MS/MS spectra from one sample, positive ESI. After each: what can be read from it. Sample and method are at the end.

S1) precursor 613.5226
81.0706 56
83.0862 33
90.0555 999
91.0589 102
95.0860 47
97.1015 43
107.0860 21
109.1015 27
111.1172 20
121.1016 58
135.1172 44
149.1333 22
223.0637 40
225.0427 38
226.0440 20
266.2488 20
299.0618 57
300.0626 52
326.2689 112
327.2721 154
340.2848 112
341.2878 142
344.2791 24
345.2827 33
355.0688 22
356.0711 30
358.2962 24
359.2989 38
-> Best ion formula, uncertain: C36H70NO6+. What was isolated is the M+1 isotope of that ion. (p = 0.80). Retention 12.4 min.

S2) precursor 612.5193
81.0705 75 C6H9+
83.0860 41 C6H11+
90.0555 999 C3H8NO2+
91.0581 96
95.0860 64 C7H11+
97.1015 41 C7H13+
109.1016 39
121.1016 60 C9H13+
123.1169 33
135.1173 53 C10H15+
149.1329 32
223.0636 278
225.0430 220
227.0228 55
268.9780 31
280.2629 36
281.0511 86
285.0096 99
297.0828 84
299.0617 606
300.0627 59
326.2689 208 C19H36NO3+
340.2847 260 C20H38NO3+
344.2805 40 C19H38NO4+
355.0702 300
356.0695 43
358.2941 47
373.0799 44
-> Best ion formula, uncertain: C36H70NO6+. (p = 0.82). Retention 12.2 min.

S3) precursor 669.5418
81.0703 120 C6H9+
83.0862 70 C6H11+
95.0859 144 C7H11+
97.1014 107 C7H13+
101.0601 35
102.0553 206 C4H8NO2+
109.1015 65 C8H13+
111.1171 53 C8H15+
119.0854 42 C9H11+
120.0657 999 C4H10NO3+
121.1016 82 C9H13+
123.1175 45 C9H15+
130.0501 128 C5H8NO3+
133.1010 45 C10H13+
135.1170 50 C10H15+
137.1325 44 C10H17+
151.1481 54 C11H19+
159.0765 750 C6H11N2O3+
233.2267 112 C17H29+
251.2365 105
280.2634 144 C18H34NO+
308.2581 234 C19H34NO2+
326.2702 57 C19H36NO3+
344.2799 72 C19H38NO4+
409.3064 303 C23H41N2O4+
427.3157 226
589.4324 44
651.5301 97 C38H71N2O6+ (H2O lost)
-> [M+H]+ of C38H72N2O7; a weak lead is CC(C)CCCCCCCCCCCC(=O)OC(CCCCCCCCCCCC(C)C)CC(=O)NCC(=O)NC(C(=O)O)C(C)O or something close to it. Class: Carboxylic acids and derivatives. (p = 0.50). Retention 12.4 min.
Candidates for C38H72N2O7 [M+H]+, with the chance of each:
  CC(C)CCCCCCCCCCCC(=O)OC(CCCCCCCCCCCC(C)C)CC(=O)NCC(=O)NC(C(=O)O)C(C)O, p=0.16
  something else, p=0.84

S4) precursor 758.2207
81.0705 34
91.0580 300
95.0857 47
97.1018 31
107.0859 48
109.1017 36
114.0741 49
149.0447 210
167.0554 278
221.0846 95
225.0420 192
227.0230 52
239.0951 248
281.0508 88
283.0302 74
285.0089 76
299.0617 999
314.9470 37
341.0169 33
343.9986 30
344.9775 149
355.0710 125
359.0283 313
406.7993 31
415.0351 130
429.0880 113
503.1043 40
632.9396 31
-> Reads as siloxane background ion. (p = 0.95). Retention 12.5 min.

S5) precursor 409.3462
79.0548 20 C6H7+
81.0705 162 C6H9+
83.0861 157 C6H11+
93.0705 15 C7H9+
95.0861 18 C7H11+
97.1016 25 C7H13+
105.0701 12 C8H9+
107.0495 37 C7H7O+
107.0859 14 C8H11+
109.1013 12 C8H13+
119.0858 9 C9H11+
121.1013 9 C9H13+
131.0858 8 C10H11+
133.1015 15 C10H13+
135.1168 7 C10H15+
137.1325 6
145.1015 11 C11H13+
147.1165 11 C11H15+
157.1009 21 C12H13+
159.1170 8 C12H15+
161.1324 8 C12H17+
173.0965 7 C12H13O+
183.1172 10 C14H15+
189.1642 9 C14H21+
199.1488 7 C15H19+
201.1272 7 C14H17O+
271.2051 13
409.3466 999 precursor
-> [M+H]+ of C29H44O; a weak lead is CCC(C=CC(C)C1CCC2C3C(=O)C=C4C=CCCC4(C)C3CCC12C)C(C)C or something close to it. Class: Steroids and steroid derivatives. (p = 0.52). Retention 12.0 min.
Candidates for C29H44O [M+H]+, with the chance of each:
  CCC(C=CC(C)C1CCC2C3C(=O)C=C4C=CCCC4(C)C3CCC12C)C(C)C, p=0.43
  CCC(C=CC(C)C1CCC2C3CC(=O)C4=CC=CCC4(C)C3CCC12C)C(C)C, p=0.16
  something else, p=0.41

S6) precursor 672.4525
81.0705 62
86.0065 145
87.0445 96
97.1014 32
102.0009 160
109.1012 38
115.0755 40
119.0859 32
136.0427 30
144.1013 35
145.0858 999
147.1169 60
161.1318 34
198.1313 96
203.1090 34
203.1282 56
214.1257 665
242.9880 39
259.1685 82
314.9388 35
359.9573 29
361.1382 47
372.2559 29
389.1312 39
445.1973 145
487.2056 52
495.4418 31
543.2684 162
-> By mass alone: 147.1169 C11H15+, 145.0858 C7H13O3+, 87.0445 C4H7O2+, 81.0705 C6H9+. Retention 13.0 min.

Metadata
Source given for the study: environmental samples
Instrument: Q Exactive
Preparation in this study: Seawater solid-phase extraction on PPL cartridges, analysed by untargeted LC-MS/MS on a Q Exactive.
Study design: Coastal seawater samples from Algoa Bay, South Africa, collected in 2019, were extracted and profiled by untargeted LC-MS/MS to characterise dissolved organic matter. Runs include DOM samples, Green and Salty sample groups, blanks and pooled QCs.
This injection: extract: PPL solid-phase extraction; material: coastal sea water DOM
Project: Coastla Survey from Algoa Bay South Africa
Tags: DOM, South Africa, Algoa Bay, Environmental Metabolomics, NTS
